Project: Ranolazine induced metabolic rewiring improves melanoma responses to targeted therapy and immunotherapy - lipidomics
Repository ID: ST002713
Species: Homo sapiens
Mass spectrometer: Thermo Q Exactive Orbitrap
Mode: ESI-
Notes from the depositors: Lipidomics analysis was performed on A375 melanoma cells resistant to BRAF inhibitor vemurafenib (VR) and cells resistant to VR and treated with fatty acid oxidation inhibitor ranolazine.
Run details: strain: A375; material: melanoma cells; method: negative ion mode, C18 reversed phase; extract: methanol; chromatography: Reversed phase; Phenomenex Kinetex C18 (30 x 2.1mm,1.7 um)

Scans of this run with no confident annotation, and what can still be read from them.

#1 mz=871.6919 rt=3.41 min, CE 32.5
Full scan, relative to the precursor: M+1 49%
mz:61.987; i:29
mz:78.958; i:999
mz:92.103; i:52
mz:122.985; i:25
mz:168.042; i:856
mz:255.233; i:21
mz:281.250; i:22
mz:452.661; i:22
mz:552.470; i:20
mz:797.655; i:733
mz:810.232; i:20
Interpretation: Main product ions: 797.655 C46H90N2O6P-, 168.042 C4H11NO4P-. Ion C49H96N2O8P-, likely [M+CH3COO]- of C47H93N2O6P; structure open. Class: Sphingolipids. Estimated probability 0.98.

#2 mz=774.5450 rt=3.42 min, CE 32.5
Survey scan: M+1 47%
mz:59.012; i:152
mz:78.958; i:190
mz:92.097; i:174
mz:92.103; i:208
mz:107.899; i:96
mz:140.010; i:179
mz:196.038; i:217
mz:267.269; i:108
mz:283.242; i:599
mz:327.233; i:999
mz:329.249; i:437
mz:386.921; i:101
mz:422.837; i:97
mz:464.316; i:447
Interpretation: Assigned ions: 464.316 C30H42NO3-, 327.233 C22H31O2-, 283.242 C21H31-. A weak lead: PE O-40:7, C45H78NO7P, [M-H]-. Estimated probability 0.55.

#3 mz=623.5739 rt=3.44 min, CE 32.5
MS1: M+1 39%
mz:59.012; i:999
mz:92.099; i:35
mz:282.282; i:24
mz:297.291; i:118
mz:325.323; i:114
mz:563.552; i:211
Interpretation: Losses from the precursor: C2H4O2 to 563.552. Main product ions: 563.552 C36H71N2O2-, 325.323 C20H41N2O-, 297.291 C18H37N2O-. Best ion formula, uncertain: C38H75N2O4-.

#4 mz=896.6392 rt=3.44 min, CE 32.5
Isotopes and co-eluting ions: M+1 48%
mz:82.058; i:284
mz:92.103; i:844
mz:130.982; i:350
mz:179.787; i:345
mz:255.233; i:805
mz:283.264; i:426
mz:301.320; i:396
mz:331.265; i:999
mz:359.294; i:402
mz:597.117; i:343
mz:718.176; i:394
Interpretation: Fragments: 331.265 C22H35O2-, 283.264 C18H35O2-, 255.233 C16H31O2-. Best ion formula, uncertain: C50H91NO10P-. Some main peaks are unassigned, so the spectrum may be mixed.

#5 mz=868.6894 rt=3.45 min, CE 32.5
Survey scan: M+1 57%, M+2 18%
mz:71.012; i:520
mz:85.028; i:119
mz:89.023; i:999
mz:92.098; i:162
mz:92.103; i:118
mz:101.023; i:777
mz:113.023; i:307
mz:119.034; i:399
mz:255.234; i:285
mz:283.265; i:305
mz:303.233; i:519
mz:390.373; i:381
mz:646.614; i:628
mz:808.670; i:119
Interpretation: Main product ions: 646.614 C42H80NO3-, 303.233 C20H31O2-, 119.034 C4H7O4-. Ion formula C50H94NO10-; adduct and structure open.

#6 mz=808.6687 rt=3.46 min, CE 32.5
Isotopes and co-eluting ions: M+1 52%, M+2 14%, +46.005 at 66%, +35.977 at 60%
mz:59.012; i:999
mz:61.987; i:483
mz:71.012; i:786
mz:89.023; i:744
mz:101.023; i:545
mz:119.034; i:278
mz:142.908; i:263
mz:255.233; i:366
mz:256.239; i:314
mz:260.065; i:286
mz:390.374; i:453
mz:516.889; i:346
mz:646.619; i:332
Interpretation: Fragments: 390.374 C26H48NO-, 255.233 C16H31O2-. Best ion formula, uncertain: C48H90NO8-.

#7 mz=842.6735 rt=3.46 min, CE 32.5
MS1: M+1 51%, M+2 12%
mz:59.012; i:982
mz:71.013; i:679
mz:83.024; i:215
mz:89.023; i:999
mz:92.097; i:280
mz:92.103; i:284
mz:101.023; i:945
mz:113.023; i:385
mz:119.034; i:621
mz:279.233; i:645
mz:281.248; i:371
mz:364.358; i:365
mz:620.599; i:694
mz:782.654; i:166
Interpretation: Fragment formulas: 620.599 C40H78NO3-, 364.358 C24H46NO-, 281.248 C18H33O2-, 279.233 C18H31O2-. Ion formula C48H92NO10-; adduct and structure open.

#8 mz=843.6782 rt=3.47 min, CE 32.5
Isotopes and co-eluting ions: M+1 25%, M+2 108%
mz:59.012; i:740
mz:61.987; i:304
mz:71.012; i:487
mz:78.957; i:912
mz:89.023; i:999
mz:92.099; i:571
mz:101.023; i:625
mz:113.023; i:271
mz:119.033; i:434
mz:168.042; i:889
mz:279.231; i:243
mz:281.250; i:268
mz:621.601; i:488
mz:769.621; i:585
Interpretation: Ion formula C48H92NO10-; adduct and structure open. The selected precursor is its M+1 isotope peak.
